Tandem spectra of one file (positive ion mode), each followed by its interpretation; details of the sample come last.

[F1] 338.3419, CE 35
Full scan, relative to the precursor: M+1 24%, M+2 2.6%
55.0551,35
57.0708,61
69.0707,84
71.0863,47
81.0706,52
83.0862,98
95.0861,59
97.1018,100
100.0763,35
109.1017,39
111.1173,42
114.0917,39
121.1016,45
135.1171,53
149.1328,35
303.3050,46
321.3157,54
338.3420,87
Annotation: C22H44NO+; most likely C22H43NO as [M+H]+. No structure assigned. Likely class: Fatty Acyls. Estimated probability 0.95. RT = 579 s.
Assigned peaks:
  55.0551 C4H7+
  57.0708 C4H9+
  69.0707 C5H9+
  71.0863 C5H11+
  81.0706 C6H9+
  83.0862 C6H11+
  95.0861 C7H11+
  97.1018 C7H13+
  100.0763 C5H10NO+
  109.1017 C8H13+
  111.1173 C8H15+
  114.0917 C6H12NO+
  121.1016 C9H13+
  135.1171 C10H15+
  149.1328 C11H17+ (C11H27NO lost)
  303.3050 C22H39+ (H2O + NH3 lost)
  321.3157 C22H41O+ (NH3 lost)
  338.3420 C22H44NO+ precursor

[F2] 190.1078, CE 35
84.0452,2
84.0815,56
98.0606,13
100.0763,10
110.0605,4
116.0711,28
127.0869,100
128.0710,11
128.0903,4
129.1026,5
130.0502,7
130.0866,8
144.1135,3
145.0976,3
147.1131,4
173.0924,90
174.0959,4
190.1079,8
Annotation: Best ion formula, uncertain: C8H16NO4+. Much of the strong signal is not assigned to this ion. The spectrum may be mixed. RT = 580 s

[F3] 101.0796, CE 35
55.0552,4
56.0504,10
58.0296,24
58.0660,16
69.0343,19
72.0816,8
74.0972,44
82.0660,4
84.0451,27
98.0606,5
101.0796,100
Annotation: No confident formula. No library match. RT = 581 s

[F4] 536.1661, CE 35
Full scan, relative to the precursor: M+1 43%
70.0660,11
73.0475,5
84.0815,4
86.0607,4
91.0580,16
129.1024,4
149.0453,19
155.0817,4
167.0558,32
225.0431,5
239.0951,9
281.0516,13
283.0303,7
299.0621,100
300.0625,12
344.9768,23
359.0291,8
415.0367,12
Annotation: Low-mass fragments fit 149.0453 C5H9O5+, 70.0660 C4H8N+. No confident formula. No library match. RT = 588 s

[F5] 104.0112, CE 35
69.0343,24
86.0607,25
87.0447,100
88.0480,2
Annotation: No confident formula. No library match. The spectrum may be mixed. RT = 588 s

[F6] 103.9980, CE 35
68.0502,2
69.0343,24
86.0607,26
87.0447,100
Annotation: No confident formula. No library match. The spectrum may be mixed. RT = 589 s

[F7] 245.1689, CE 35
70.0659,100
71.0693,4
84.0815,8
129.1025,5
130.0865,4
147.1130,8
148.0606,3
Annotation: C11H22N3O3+; most likely C11H21N3O3 as [M+H]+. No structure assigned. Likely class: Carboxylic acids and derivatives. What was isolated is the M+1 isotope of that ion. Estimated probability 0.92. The spectrum may be mixed. RT = 591 s

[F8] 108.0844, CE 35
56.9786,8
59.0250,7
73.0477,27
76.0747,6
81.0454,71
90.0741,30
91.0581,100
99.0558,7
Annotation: Losses from the precursor: NH3 to 91.0581, H2O to 90.0741, H2O + NH3 to 73.0477. No confident formula. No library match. RT = 592 s

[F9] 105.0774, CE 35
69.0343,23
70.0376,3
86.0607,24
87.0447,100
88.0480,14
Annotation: No confident formula. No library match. The spectrum may be mixed. RT = 592 s

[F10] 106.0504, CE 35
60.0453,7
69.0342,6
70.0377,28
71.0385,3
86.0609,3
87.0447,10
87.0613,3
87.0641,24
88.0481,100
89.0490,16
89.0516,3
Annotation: No confident formula. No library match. The spectrum may be mixed. RT = 594 s

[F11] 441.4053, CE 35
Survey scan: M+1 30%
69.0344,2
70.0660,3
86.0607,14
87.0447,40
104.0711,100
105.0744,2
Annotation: Best ion formula, uncertain: C26H53N2O3+. Estimated probability 0.66. RT = 597 s.
Assigned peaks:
  86.0607 C4H8NO+
  87.0447 C4H7O2+
  104.0711 C4H10NO2+

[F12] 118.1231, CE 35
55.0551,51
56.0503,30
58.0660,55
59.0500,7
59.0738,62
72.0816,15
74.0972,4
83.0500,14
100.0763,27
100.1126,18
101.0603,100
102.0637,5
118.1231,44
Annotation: C6H16NO+; most likely C6H15NO as [M+H]+. No structure assigned. Estimated probability 0.91. The spectrum may be mixed. RT = 598 s.
Assigned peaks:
  55.0551 C4H7+ (C2H9NO lost)
  56.0503 C3H6N+ (C3H10O lost)
  58.0660 C3H8N+ (C3H8O lost)
  59.0500 C3H7O+ (C3H9N lost)
  72.0816 C4H10N+ (C2H6O lost)
  74.0972 C4H12N+ (C2H4O lost)
  100.1126 C6H14N+ (H2O lost)
  118.1231 C6H16NO+ precursor
Candidates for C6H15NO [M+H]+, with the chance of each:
  N,N-Diethylethanolamine, CCN(CC)CCO 0.39
  not listed 0.61

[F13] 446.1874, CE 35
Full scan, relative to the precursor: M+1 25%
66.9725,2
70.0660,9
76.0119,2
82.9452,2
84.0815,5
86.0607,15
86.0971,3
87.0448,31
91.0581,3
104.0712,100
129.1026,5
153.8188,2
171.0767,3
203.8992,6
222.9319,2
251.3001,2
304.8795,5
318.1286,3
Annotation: Low-mass fragments fit 129.1026 C6H13N2O+, 104.0712 C4H10NO2+, 87.0448 C4H7O2+, 86.0607 C4H8NO+, 84.0815 C5H10N+, 70.0660 C4H8N+. No confident formula. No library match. RT = 598 s

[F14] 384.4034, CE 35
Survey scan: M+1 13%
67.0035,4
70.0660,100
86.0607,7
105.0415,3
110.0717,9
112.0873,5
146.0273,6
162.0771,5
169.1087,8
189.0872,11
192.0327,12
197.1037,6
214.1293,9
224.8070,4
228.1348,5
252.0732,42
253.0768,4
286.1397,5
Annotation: Low-mass fragments fit 169.1087 C7H13N4O+, 162.0771 C6H12NO4+, 110.0717 C5H8N3+, 86.0607 C4H8NO+, 70.0660 C4H8N+. No confident formula. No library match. RT = 599 s

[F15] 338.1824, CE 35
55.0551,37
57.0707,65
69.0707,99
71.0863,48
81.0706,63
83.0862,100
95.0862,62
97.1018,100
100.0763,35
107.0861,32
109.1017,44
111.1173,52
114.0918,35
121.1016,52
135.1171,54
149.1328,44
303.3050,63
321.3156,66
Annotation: Low-mass fragments fit 149.1328 C11H17+, 135.1171 C10H15+, 121.1016 C9H13+, 114.0918 C6H12NO+, 111.1173 C8H15+, 109.1017 C8H13+, 107.0861 C8H11+, 100.0763 C5H10NO+, 97.1018 C7H13+, 95.0862 C7H11+, 83.0862 C6H11+, 81.0706 C6H9+, 71.0863 C5H11+, 69.0707 C5H9+. No confident formula. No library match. The spectrum may be mixed. RT = 601 s

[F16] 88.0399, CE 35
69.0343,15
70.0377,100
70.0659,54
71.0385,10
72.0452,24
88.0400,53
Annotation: Low-mass fragments fit 72.0452 C3H6NO+. No confident formula. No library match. The spectrum may be mixed. RT = 602 s

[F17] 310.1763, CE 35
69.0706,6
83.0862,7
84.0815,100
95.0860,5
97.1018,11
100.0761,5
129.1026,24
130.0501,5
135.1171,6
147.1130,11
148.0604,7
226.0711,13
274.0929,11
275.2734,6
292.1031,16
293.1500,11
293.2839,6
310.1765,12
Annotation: Tentatively H-Lys-Tyr-OH, NCCCCC(N)C(=O)NC(Cc1ccc(O)cc1)C(=O)O or a related isomer (C15H23N3O4, [M+H]+). Likely class: Carboxylic acids and derivatives. Estimated probability 0.65. The spectrum may be mixed. RT = 604 s.
Assigned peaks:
  69.0706 C5H9+
  83.0862 C6H11+
  84.0815 C5H10N+
  95.0860 C7H11+
  97.1018 C7H13+
  100.0761 C5H10NO+
  129.1026 C6H13N2O+ (C9H11NO3 lost)
  130.0501 C5H8NO3+ (C10H16N2O lost)
  135.1171 C10H15+ (C5H9N3O4 lost)
  147.1130 C6H15N2O2+ (C9H9NO2 lost)
  148.0604 C5H10NO4+ (C10H14N2 lost)
  293.1500 C15H21N2O4+ (NH3 lost)
  310.1765 C15H24N3O4+ precursor
Candidates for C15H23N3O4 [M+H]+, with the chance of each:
  H-Lys-Tyr-OH, NCCCCC(N)C(=O)NC(Cc1ccc(O)cc1)C(=O)O 0.65
  tyrosyllysine, NCCCCC(NC(=O)C(N)Cc1ccc(O)cc1)C(=O)O 0.04
  not listed 0.31

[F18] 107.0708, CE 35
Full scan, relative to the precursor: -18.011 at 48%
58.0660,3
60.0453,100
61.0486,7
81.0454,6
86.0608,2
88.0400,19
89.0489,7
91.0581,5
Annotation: No confident formula. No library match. RT = 605 s

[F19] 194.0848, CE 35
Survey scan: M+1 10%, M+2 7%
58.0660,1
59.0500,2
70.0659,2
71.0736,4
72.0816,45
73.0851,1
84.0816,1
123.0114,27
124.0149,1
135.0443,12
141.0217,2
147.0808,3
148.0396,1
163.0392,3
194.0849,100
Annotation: Tentatively 3-[2-hydroxypropyl(methyl)amino]propane-1-sulfonic acid, CC(O)CN(C)CCCS(=O)(=O)O or a related isomer (C7H17NO4S, [M+H-H2O]+). Estimated probability 0.50. RT = 607 s.
Assigned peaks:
  59.0500 C3H7O+ (C4H9NO2S lost)
  70.0659 C4H8N+ (C3H8O3S lost)
  72.0816 C4H10N+ (C3H6O3S lost)
  123.0114 C3H7O3S+ (C4H9N lost)
  194.0849 C7H16NO3S+ precursor
Candidates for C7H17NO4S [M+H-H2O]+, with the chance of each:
  3-[2-hydroxypropyl(methyl)amino]propane-1-sulfonic acid, CC(O)CN(C)CCCS(=O)(=O)O 0.27
  C[N+](C)(CCO)CCCS(=O)(=O)[O-] 0.03
  not listed 0.70

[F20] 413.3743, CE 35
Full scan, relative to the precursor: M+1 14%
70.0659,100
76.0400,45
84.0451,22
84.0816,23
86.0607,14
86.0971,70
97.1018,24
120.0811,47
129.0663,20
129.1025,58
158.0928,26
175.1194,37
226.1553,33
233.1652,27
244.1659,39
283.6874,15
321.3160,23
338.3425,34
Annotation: Losses from the precursor: C2H5NO2 to 338.3425. Candidate ion formulas, none certain: C24H49N2O3+ 0.73. If right, neutral C24H48N2O3, [M+H]+. If C24H49N2O3+: fragments: 338.3425 C22H44NO+, 321.3160 C22H41O+, 129.1025 C6H13N2O+, 129.0663 C5H9N2O2+, 120.0811 C8H10N+, 97.1018 C7H13+, 86.0971 C5H12N+, 86.0607 C4H8NO+, 84.0816 C5H10N+, 84.0451 C4H6NO+, 76.0400 C2H6NO2+, 70.0659 C4H8N+. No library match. RT = 608 s

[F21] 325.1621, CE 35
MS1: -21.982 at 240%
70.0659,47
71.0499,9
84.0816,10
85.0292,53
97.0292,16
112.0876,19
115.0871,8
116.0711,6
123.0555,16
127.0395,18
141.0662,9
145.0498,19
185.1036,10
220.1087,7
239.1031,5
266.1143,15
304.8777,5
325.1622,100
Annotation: Low-mass fragments fit 141.0662 C6H9N2O2+, 127.0395 C6H7O3+, 123.0555 C6H7N2O+, 116.0711 C5H10NO2+, 115.0871 C5H11N2O+, 112.0876 C5H10N3+, 97.0292 C5H5O2+, 85.0292 C4H5O2+, 84.0816 C5H10N+, 71.0499 C4H7O+, 70.0659 C4H8N+. No confident formula. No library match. RT = 608 s

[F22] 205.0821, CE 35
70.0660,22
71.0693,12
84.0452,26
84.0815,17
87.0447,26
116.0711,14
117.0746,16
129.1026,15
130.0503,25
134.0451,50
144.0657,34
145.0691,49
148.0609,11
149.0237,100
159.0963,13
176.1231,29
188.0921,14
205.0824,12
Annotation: C7H13N2O5+; most likely C7H12N2O5 as [M+H]+. No structure assigned. Estimated probability 0.96. RT = 608 s.
Assigned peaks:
  70.0660 C4H8N+ (C3H5NO5 lost)
  84.0452 C4H6NO+ (C3H7NO4 lost)
  84.0815 C5H10N+ (C2H3NO5 lost)
  87.0447 C4H7O2+ (C3H6N2O3 lost)
  116.0711 C5H10NO2+ (C2H3NO3 lost)
  130.0503 C5H8NO3+ (C2H5NO2 lost)
  134.0451 C4H8NO4+ (C3H5NO lost)
  144.0657 C6H10NO3+ (CH3NO2 lost)
  148.0609 C5H10NO4+ (C2H3NO lost)
  205.0824 C7H13N2O5+ precursor

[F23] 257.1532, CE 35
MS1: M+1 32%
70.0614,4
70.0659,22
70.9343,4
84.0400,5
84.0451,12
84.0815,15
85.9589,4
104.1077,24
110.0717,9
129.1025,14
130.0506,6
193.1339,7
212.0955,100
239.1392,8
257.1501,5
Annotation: Losses from the precursor: C2H7N to 212.0955. Low-mass fragments fit 110.0717 C5H8N3+, 104.1077 C5H14NO+, 84.0815 C5H10N+, 70.0659 C4H8N+. No confident formula. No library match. RT = 610 s

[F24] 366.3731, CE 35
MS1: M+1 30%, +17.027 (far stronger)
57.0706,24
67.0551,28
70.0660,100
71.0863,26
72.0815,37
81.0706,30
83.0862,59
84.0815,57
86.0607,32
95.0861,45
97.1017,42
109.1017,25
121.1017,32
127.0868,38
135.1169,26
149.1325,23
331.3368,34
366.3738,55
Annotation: C24H48NO+; most likely C24H47NO as [M+H]+. No structure assigned. Estimated probability 0.74. RT = 611 s.
Assigned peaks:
  57.0706 C4H9+
  67.0551 C5H7+
  70.0660 C4H8N+
  71.0863 C5H11+
  72.0815 C4H10N+
  81.0706 C6H9+
  83.0862 C6H11+
  84.0815 C5H10N+
  86.0607 C4H8NO+
  95.0861 C7H11+
  97.1017 C7H13+
  109.1017 C8H13+
  121.1017 C9H13+
  135.1169 C10H15+
  149.1325 C11H17+
  331.3368 C24H43+ (H2O + NH3 lost)
  366.3738 C24H48NO+ precursor

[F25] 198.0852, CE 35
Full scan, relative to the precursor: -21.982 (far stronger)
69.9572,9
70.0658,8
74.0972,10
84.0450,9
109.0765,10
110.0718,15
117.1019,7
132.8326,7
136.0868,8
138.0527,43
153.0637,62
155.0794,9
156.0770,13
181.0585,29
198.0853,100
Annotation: Likely Citrulline, NC(=O)NCCCC(N)C(=O)O (C6H13N3O3, [M+Na]+). Likely class: Carboxylic acids and derivatives. Estimated probability 0.84. RT = 613 s.
Assigned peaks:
  70.0658 C4H8N+ (C2H5N2NaO3 lost)
  74.0972 C4H12N+ (C2HN2NaO3 lost)
  84.0450 C4H6NO+ (C2H7N2NaO2 lost)
  109.0765 C6H9N2+ (H4NNaO3 lost)
  110.0718 C5H8N3+ (CH5NaO3 lost)
  117.1019 C5H13N2O+ (CNNaO2 lost)
  138.0527 C5H9NNaO2+ (CH4N2O lost)
  153.0637 C5H10N2NaO2+ (CH3NO lost)
  155.0794 C5H12N2NaO2+ (HNCO lost)
  156.0770 C6H10N3O2+ (H3NaO lost)
  181.0585 C6H10N2NaO3+ (NH3 lost)
  198.0853 C6H13N3NaO3+ precursor
Candidates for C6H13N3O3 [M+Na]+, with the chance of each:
  Citrulline, NC(=O)NCCCC(N)C(=O)O 0.84
  not listed 0.16

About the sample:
Organism or sample type: Bacteroides thetaiotaomicron
Mass spectrometer: Thermo Q-Exactive HF
Method: HILIC-HRMS
Strain: ATCC 29148
Time: 24 h
Treatment: 13C-labelled inulin tracer
Material: microbial cells
Dataset: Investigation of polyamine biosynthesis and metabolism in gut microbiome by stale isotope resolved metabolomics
